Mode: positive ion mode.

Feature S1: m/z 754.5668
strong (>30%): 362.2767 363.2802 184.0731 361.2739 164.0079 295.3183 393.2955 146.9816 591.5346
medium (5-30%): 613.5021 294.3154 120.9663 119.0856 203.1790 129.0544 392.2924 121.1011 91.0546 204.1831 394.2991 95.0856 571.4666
Small ions: 121.1011 C9H13+, 119.0856 C9H11+, 95.0856 C7H11+, 91.0546 C7H7+. It comes off at 58.1 min.

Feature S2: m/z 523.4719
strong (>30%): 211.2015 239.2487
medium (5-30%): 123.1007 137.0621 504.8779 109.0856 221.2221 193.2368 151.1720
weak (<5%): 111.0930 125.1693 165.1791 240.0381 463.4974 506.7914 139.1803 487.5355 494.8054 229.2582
The ion is C33H63O4+. A better scan would help confirm this. It comes off at 58.2 min.

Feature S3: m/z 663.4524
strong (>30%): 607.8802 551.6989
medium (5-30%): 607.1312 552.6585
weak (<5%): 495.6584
The ion is C42H64O4P+. A better scan would help confirm this. Much of the strong signal is not assigned to this ion. It comes off at 58.2 min.

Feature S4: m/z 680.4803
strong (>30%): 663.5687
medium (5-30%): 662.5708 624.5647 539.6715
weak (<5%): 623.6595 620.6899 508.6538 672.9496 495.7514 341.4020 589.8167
Tentative composition C42H67NO4P+. This ion alone may not settle the call. Much of the strong signal is not assigned to this ion. It comes off at 58.3 min.

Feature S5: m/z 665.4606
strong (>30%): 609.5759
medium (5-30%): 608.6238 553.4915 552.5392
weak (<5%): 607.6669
Tentative composition C42H64O4P+. What was isolated is the M+2 isotope of that ion. It comes off at 58.3 min.

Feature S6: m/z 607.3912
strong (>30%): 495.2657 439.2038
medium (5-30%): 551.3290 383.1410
Ion C38H56O4P+, likely [M+H]+ of C38H55O4P; structure open. It comes off at 58.3 min.
Ranked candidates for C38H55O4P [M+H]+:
- CC(C)(C)c1ccc(OP(=O)(Oc2ccc(C(C)(C)C)cc2C(C)(C)C)Oc2ccc(C(C)(C)C)cc2C(C)(C)C)cc1 (in silico), p=0.16
- (2-tert-butylphenyl) bis(2,4-ditert-butylphenyl) phosphate, CC(C)(C)c1ccc(OP(=O)(Oc2ccccc2C(C)(C)C)Oc2ccc(C(C)(C)C)cc2C(C)(C)C)c(C(C)(C)C)c1, p=0.04
- not listed, p=0.80
Peak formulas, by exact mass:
- 383.1410: C22H24O4P+
- 439.2038: C26H32O4P+
- 495.2657: C30H40O4P+
- 551.3290: C34H48O4P+ (C4H8 lost)

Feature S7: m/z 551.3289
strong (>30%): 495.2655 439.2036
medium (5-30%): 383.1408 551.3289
Ion C34H48O4P+, likely [M+H]+ of C34H47O4P; structure open. It comes off at 58.4 min.
Ranked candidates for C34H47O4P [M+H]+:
- bis(2,4-ditert-butylphenyl) phenyl phosphate, CC(C)(C)c1ccc(OP(=O)(Oc2ccccc2)Oc2ccc(C(C)(C)C)cc2C(C)(C)C)c(C(C)(C)C)c1, p=0.26
- CC(C)(C)c1ccc(OP(=O)(Oc2ccc(C(C)(C)C)cc2)Oc2ccc(C(C)(C)C)cc2C(C)(C)C)cc1 (in silico), p=0.03
- not listed, p=0.71
Peak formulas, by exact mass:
- 383.1408: C22H24O4P+
- 439.2036: C26H32O4P+
- 495.2655: C30H40O4P+ (C4H8 lost)
- 551.3289: precursor

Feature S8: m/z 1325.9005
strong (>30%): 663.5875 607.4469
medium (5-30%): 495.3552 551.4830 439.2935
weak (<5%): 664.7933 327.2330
Tentative composition C84H127O8P2+. This ion alone may not settle the call. Much of the strong signal is not assigned to this ion. It comes off at 58.4 min.

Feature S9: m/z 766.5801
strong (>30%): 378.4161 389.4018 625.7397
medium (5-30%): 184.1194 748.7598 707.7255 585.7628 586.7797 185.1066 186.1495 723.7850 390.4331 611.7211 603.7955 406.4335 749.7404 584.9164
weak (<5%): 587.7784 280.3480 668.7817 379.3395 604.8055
Tentative composition C44H81NO7P+. A better scan would help confirm this. Much of the strong signal is not assigned to this ion. It comes off at 58.6 min.

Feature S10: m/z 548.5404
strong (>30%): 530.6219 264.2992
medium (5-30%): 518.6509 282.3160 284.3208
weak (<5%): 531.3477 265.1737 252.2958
The ion is C36H70NO2+. A better scan would help confirm this. Much of the strong signal is not assigned to this ion. It comes off at 58.6 min.

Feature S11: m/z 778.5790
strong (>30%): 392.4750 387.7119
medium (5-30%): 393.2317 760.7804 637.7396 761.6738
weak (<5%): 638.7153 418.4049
The ion is C45H81NO7P+. A better scan would help confirm this. Much of the strong signal is not assigned to this ion. It comes off at 58.6 min.

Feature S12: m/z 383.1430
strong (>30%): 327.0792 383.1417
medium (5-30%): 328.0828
Tentative composition C22H24O4P+. A better scan would help confirm this. It comes off at 58.6 min.
Ranked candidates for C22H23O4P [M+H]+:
- (2-tert-butylphenyl) diphenyl phosphate, CC(C)(C)c1ccccc1OP(=O)(Oc1ccccc1)Oc1ccccc1, p=0.17
- (4-tert-butylphenyl) diphenyl phosphate, CC(C)(C)c1ccc(OP(=O)(Oc2ccccc2)Oc2ccccc2)cc1, p=0.12
- not listed, p=0.71
Peak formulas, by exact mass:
- 327.0792: C18H16O4P+ (C4H8 lost)
- 383.1417: precursor

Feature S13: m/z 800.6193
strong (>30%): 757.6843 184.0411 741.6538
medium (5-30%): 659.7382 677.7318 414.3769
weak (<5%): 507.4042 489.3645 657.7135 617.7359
Tentative composition C45H87NO8P+. A better scan would help confirm this. It comes off at 58.7 min.

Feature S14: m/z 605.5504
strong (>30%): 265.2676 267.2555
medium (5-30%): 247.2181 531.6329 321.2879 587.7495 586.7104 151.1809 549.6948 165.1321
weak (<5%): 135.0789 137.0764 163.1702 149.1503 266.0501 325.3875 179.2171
The ion is C39H73O4+. A better scan would help confirm this. It comes off at 58.7 min.

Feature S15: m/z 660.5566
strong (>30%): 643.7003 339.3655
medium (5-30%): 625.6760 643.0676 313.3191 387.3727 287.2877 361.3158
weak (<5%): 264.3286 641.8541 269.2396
The ion is C41H74NO5+. A better scan would help confirm this. Much of the strong signal is not assigned to this ion. It comes off at 59.2 min.

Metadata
Organism or sample type: Homo sapiens
Acquired on: LTQ Orbitrap Velos
Treatment: icMERS-CoV infection
Time: 48 h
Method: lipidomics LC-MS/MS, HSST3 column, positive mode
Material: primary lung fibroblasts
Study: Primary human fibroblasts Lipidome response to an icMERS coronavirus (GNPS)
